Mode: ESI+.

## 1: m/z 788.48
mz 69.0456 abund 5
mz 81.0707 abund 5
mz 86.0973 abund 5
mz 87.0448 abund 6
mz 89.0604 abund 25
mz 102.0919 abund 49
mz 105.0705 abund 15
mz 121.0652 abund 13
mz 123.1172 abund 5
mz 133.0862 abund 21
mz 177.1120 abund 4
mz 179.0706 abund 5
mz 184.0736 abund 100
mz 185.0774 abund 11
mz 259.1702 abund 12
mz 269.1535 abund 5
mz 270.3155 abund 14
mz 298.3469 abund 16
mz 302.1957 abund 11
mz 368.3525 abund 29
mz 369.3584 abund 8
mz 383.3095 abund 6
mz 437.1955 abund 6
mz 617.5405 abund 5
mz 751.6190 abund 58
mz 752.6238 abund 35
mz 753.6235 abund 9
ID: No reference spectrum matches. Formula: undetermined. Low-mass fragments fit 133.0862 C6H13O3+, 121.0652 C8H9O+, 105.0705 C8H9+, 102.0919 C5H12NO+, 89.0604 C4H9O2+, 87.0448 C4H7O2+, 69.0456 C3H5N2+. It comes off at 14.4 min.

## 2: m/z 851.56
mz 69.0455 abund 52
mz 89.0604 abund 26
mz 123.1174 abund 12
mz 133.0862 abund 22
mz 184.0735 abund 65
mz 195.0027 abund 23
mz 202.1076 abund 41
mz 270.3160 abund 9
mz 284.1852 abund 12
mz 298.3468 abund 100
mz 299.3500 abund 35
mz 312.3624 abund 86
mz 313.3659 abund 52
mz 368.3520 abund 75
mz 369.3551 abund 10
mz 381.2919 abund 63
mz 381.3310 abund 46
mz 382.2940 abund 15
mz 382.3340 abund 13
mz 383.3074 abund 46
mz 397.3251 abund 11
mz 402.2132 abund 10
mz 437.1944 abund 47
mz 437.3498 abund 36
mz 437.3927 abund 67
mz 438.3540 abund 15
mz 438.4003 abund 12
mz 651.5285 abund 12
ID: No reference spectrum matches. Formula: undetermined. Low-mass fragments fit 133.0862 C6H13O3+, 123.1174 C9H15+, 89.0604 C4H9O2+, 69.0455 C3H5N2+. It comes off at 14.4 min.

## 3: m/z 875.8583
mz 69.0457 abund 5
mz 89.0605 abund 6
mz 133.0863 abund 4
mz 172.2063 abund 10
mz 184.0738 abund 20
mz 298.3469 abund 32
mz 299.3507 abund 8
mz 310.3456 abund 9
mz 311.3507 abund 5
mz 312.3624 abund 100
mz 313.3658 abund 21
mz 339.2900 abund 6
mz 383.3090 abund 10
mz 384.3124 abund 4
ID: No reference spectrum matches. Formula: undetermined. Low-mass fragments fit 172.2063 C11H26N+, 89.0605 C4H9O2+. It comes off at 14.4 min.

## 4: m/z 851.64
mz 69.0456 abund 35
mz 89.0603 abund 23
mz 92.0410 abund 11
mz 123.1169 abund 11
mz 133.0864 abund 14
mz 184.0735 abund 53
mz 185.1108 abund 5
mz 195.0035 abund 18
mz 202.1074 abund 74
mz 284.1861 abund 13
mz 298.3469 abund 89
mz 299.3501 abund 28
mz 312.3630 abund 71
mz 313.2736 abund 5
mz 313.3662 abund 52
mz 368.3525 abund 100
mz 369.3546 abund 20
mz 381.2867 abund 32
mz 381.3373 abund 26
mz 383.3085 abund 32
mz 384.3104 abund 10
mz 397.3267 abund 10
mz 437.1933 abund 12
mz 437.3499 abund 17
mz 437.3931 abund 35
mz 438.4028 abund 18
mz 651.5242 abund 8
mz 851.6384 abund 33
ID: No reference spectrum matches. Formula: undetermined. Low-mass fragments fit 133.0864 C6H13O3+, 123.1169 C9H15+, 89.0603 C4H9O2+, 69.0456 C3H5N2+. It comes off at 14.4 min.

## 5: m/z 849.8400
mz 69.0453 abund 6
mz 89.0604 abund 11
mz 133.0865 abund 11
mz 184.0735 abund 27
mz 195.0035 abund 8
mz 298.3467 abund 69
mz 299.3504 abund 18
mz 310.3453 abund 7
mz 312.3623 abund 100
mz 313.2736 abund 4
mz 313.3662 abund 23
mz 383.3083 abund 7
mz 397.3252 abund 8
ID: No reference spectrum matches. Formula: undetermined. Low-mass fragments fit 133.0865 C6H13O3+, 89.0604 C4H9O2+, 69.0453 C3H5N2+. It comes off at 14.4 min.

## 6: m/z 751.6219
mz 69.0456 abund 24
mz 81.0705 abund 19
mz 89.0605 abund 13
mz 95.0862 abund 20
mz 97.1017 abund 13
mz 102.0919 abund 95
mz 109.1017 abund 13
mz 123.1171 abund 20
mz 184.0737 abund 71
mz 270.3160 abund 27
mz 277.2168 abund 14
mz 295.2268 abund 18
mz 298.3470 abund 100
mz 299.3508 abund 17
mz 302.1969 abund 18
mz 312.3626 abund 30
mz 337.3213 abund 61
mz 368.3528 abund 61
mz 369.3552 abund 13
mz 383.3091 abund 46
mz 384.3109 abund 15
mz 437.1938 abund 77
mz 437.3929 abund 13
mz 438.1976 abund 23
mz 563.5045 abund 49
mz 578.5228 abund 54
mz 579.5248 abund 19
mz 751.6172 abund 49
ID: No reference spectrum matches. Formula: undetermined. Low-mass fragments fit 123.1171 C9H15+, 109.1017 C8H13+, 102.0919 C5H12NO+, 97.1017 C7H13+, 95.0862 C7H11+, 89.0605 C4H9O2+, 81.0705 C6H9+, 69.0456 C3H5N2+. It comes off at 14.4 min.

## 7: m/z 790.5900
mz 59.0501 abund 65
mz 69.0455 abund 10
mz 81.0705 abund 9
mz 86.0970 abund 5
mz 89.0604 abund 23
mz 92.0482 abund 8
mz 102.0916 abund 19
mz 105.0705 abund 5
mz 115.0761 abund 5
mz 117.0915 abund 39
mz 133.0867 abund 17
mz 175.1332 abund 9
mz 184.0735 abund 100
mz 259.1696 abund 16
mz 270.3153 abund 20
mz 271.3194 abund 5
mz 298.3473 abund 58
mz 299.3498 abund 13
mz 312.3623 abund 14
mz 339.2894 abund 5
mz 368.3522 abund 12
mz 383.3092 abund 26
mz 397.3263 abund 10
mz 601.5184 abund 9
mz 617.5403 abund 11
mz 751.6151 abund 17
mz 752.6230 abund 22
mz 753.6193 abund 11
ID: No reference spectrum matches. Formula: undetermined. Low-mass fragments fit 133.0867 C6H13O3+, 117.0915 C6H13O2+, 102.0916 C5H12NO+, 89.0604 C4H9O2+, 86.0970 C5H12N+, 81.0705 C6H9+, 69.0455 C3H5N2+. It comes off at 14.5 min.

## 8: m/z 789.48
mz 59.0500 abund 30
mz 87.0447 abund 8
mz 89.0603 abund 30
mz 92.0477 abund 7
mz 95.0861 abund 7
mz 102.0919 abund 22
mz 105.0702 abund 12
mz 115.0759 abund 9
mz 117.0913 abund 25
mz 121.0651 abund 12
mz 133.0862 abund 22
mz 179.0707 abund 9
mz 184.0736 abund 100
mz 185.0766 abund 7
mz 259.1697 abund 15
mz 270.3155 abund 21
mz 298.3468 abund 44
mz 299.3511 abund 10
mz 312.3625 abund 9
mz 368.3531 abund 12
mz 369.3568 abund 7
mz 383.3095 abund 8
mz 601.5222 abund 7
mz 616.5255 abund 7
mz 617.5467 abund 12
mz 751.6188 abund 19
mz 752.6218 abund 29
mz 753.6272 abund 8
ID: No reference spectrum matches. Formula: undetermined. Low-mass fragments fit 133.0862 C6H13O3+, 121.0651 C8H9O+, 117.0913 C6H13O2+, 115.0759 C6H11O2+, 105.0702 C8H9+, 102.0919 C5H12NO+, 95.0861 C7H11+, 89.0603 C4H9O2+, 87.0447 C4H7O2+, 59.0500 C3H7O+. It comes off at 14.5 min.

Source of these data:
Sample origin: Nostoc punctiforme
Instrument: Q Exactive
Preparation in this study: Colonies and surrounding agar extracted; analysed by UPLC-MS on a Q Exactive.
Strain: ATCC 29133 (PCC 73102)
Genotype: pks2 knockout
Data set: Nostoc punctiforme ATCC 29133
